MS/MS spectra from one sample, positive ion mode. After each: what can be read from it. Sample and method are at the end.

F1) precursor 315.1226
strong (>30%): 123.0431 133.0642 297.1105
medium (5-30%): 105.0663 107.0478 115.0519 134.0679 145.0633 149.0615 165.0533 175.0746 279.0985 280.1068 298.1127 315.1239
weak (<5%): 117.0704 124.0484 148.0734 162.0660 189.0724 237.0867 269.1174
[M+H]+ of C18H18O5; a weak lead is 6-Hydroxyenterolactone, O=C1OCC(Cc2cccc(O)c2)C1Cc1cc(O)ccc1O or something close to it. (p = 0.52). Observed at 2.8 min.
Annotated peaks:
  107.0478 C7H7O+
  123.0431 C7H7O2+ loss of C11H12O3
  133.0642 C9H9O+ loss of C9H10O4
  145.0633 C10H9O+ loss of C8H10O4
  165.0533 C9H9O3+ loss of C9H10O2
  175.0746 C11H11O2+ loss of C7H8O3
  279.0985 C18H15O3+ loss of 2 H2O
  297.1105 C18H17O4+ loss of H2O
  315.1239 C18H19O5+ precursor
Candidates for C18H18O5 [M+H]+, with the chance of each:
  5-Hydroxyenterolactone, O=C1OCC(Cc2cccc(O)c2)C1Cc1cc(O)cc(O)c1: 26%
  4'-Hydroxyenterolactone, O=C1OCC(Cc2ccc(O)c(O)c2)C1Cc1cccc(O)c1: 10%
  4-Hydroxyenterolactone, O=C1OCC(Cc2cccc(O)c2)C1Cc1ccc(O)c(O)c1: 8%
  6'-Hydroxyenterolactone, O=C1OCC(Cc2cc(O)ccc2O)C1Cc1cccc(O)c1: 4%
  6-Hydroxyenterolactone, O=C1OCC(Cc2cccc(O)c2)C1Cc1cc(O)ccc1O: 4%
  other: 48%

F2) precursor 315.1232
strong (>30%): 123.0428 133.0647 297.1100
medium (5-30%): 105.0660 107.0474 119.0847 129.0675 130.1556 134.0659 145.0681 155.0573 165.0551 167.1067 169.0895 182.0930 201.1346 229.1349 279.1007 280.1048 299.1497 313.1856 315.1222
Likely formula C18H18O5 ([M+H]+, ion C18H19O5+). (p = 0.83). Observed at 2.9 min.
Annotated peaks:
  107.0474 C7H7O+
  119.0847 C9H11+ loss of C9H8O5
  123.0428 C7H7O2+ loss of C11H12O3
  133.0647 C9H9O+ loss of C9H10O4
  167.1067 C10H15O2+ loss of C8H4O3
  182.0930 C10H14O3+•
  279.1007 C18H15O3+ loss of 2 H2O
  297.1100 C18H17O4+ loss of H2O
  315.1222 C18H19O5+ precursor
Candidates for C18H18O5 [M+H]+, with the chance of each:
  5-Hydroxyenterolactone, O=C1OCC(Cc2cccc(O)c2)C1Cc1cc(O)cc(O)c1: 21%
  6-Hydroxyenterolactone, O=C1OCC(Cc2cccc(O)c2)C1Cc1cc(O)ccc1O: 10%
  4-Hydroxyenterolactone, O=C1OCC(Cc2cccc(O)c2)C1Cc1ccc(O)c(O)c1: 9%
  2-Hydroxyenterolactone, O=C1OCC(Cc2cccc(O)c2)C1Cc1cccc(O)c1O: 4%
  other: 56%

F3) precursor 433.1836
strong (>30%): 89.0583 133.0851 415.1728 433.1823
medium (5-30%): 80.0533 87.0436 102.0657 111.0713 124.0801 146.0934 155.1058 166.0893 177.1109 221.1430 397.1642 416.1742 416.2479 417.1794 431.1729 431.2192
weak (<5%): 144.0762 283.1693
Losses from the precursor: H2O to 415.1728. Small ions: 89.0583 C4H9O2+, 87.0436 C4H7O2+. No formula scored well. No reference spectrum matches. Observed at 2.9 min.

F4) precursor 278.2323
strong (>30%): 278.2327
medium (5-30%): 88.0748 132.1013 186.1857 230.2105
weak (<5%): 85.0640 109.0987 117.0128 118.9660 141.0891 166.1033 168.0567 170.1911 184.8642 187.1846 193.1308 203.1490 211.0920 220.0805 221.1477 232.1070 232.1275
The ion is C14H32NO4+. This scan alone may not settle the call. Observed at 2.9 min.

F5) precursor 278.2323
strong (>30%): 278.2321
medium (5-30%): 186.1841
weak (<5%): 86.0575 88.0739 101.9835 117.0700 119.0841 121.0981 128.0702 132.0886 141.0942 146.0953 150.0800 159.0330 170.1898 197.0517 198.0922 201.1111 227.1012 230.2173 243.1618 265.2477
The ion is C14H32NO4+. This scan alone may not settle the call. (p = 0.94). Observed at 2.9 min.
Annotated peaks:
  117.0700 C9H9+ loss of C5H23NO4
  119.0841 C9H11+ loss of C5H21NO4
  128.0702 C6H10NO2+ loss of C8H22O2
  170.1898 C11H24N+ loss of C3H8O4
  186.1841 C11H24NO+ loss of C3H8O3
  278.2321 C14H32NO4+ precursor
Candidates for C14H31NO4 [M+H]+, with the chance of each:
  3-[2,3-dihydroxypropyl(octyl)amino]propane-1,2-diol, CCCCCCCCN(CC(O)CO)CC(O)CO: 18%
  CCCCCCCC[N+]([O-])(CCO)CCOCCO (in silico): 12%
  other: 70%

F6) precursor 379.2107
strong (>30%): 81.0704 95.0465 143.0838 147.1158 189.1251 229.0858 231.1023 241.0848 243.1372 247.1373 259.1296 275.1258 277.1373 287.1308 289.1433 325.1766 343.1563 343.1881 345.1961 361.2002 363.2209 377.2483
Likely formula C21H30O6 ([M+H]+, ion C21H31O6+). Observed at 2.9 min.

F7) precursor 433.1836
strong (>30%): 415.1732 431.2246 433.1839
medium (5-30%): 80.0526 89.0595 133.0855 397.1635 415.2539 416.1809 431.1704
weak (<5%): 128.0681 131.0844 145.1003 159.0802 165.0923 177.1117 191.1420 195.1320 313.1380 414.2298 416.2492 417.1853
Small ions: 133.0855 C6H13O3+, 89.0595 C4H9O2+. No formula scored well. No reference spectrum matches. Observed at 2.9 min.

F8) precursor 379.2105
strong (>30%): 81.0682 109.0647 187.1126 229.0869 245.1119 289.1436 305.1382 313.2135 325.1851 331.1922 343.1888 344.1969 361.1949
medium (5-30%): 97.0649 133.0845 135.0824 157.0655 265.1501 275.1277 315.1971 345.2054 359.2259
Likely formula C21H30O6 ([M+H]+, ion C21H31O6+). Observed at 2.9 min.

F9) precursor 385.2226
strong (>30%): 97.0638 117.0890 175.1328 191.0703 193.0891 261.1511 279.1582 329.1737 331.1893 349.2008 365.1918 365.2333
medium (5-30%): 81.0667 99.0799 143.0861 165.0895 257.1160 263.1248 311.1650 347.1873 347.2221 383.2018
Ion formula probably C20H33O7+. Observed at 2.9 min.

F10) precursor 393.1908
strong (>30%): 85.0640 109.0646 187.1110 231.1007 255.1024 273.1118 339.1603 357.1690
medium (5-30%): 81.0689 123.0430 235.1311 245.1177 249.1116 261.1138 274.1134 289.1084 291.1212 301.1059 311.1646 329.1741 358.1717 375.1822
Likely formula C21H28O7 ([M+H]+, ion C21H29O7+). (p = 0.72). Observed at 3.0 min.
Annotated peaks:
  81.0689 C6H9+
  85.0640 C5H9O+
  109.0646 C7H9O+
  123.0430 C7H7O2+
  187.1110 C13H15O+
  231.1007 C14H15O3+ loss of C7H14O4
  235.1311 C14H19O3+ loss of C7H10O4
  249.1116 C14H17O4+ loss of C7H12O3
  273.1118 C16H17O4+ loss of C5H12O3
  291.1212 C16H19O5+ loss of C5H10O2
  329.1741 C20H25O4+ loss of CH2O2 + H2O
  357.1690 C21H25O5+ loss of 2 H2O

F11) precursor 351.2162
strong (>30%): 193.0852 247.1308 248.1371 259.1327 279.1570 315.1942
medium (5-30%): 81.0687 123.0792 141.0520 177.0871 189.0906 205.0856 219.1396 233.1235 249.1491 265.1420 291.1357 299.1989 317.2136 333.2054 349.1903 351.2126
Likely formula C20H30O5 ([M+H]+, ion C20H31O5+). (p = 0.80). Observed at 3.0 min.
Annotated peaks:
  81.0687 C6H9+
  123.0792 C8H11O+
  189.0906 C12H13O2+ loss of C8H18O3
  193.0852 C11H13O3+ loss of C9H18O2
  205.0856 C12H13O3+ loss of C8H18O2
  247.1308 C15H19O3+ loss of C5H12O2
  265.1420 C15H21O4+ loss of C5H10O
  279.1570 C16H23O4+ loss of C4H8O
  315.1942 C20H27O3+ loss of 2 H2O
  333.2054 C20H29O4+ loss of H2O
  351.2126 C20H31O5+ precursor

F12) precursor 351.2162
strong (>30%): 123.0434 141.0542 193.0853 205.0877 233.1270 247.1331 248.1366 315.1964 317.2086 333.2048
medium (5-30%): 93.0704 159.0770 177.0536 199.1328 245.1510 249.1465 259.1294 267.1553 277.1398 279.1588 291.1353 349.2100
Likely formula C20H30O5 ([M+H]+, ion C20H31O5+). Observed at 3.0 min.

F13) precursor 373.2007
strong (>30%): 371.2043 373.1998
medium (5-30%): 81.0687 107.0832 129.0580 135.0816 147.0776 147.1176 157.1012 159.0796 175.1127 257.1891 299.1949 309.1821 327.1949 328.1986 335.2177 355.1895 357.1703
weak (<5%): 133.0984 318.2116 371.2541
Likely formula C22H28O5 ([M+H]+, ion C22H29O5+). Observed at 3.0 min.

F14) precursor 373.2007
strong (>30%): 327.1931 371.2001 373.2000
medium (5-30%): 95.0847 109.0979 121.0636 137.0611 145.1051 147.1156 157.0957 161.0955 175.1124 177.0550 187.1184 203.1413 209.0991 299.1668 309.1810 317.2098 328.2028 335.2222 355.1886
Likely formula C22H28O5 ([M+H]+, ion C22H29O5+). Observed at 3.0 min.

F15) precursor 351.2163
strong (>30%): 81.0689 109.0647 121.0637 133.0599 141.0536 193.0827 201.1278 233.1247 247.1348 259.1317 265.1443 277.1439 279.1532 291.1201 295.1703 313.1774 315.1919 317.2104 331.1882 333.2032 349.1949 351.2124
The ion is C20H31O5+. This scan alone may not settle the call. Observed at 3.0 min.

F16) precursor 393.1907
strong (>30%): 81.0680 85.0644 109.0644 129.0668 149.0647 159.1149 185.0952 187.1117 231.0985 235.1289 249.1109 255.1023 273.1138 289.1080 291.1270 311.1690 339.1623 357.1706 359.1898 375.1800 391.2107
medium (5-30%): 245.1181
Likely formula C21H28O7 ([M+H]+, ion C21H29O7+). Observed at 3.0 min.

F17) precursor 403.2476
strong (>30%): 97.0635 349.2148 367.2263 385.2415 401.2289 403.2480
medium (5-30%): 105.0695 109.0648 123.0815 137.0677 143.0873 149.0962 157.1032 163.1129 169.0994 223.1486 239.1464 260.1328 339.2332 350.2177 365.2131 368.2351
The ion is C24H35O5+. Observed at 3.0 min.

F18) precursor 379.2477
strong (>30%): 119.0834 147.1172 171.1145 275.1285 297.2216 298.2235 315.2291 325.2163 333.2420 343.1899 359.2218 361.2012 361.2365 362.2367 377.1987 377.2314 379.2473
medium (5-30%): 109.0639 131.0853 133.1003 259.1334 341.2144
The ion is C22H35O5+. Observed at 3.0 min.

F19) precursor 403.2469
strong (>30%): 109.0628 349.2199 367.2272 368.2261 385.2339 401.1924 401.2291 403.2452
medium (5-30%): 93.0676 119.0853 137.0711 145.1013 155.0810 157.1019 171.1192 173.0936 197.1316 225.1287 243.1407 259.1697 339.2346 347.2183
The ion is C24H35O5+. This scan alone may not settle the call. Observed at 3.0 min.

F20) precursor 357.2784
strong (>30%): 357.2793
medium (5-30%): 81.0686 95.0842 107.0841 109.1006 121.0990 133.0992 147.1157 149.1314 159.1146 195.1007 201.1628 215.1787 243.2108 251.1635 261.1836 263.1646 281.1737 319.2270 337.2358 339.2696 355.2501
Small ions: 149.1314 C11H17+, 147.1157 C11H15+, 109.1006 C8H13+, 107.0841 C8H11+, 95.0842 C7H11+, 81.0686 C6H9+. No formula scored well. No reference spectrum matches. Observed at 3.1 min.

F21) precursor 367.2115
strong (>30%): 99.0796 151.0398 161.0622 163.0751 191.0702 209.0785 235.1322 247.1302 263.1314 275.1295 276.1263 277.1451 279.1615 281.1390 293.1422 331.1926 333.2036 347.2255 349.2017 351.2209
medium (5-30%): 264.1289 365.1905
Formula candidates: C21H27N4O2+, score 0.22. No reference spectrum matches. Observed at 3.1 min.

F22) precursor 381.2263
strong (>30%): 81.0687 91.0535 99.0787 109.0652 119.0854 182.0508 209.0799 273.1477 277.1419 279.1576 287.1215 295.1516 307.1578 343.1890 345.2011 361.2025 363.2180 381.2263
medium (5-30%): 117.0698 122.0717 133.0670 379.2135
Likely formula C21H32O6 ([M+H]+, ion C21H33O6+). Observed at 3.1 min.

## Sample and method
Source: Homo sapiens
Acquired on: maXis
Preparation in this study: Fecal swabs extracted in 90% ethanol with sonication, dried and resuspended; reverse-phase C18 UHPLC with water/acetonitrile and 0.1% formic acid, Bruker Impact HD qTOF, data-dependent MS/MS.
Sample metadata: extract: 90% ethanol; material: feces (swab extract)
Study: AMG 500 09202016
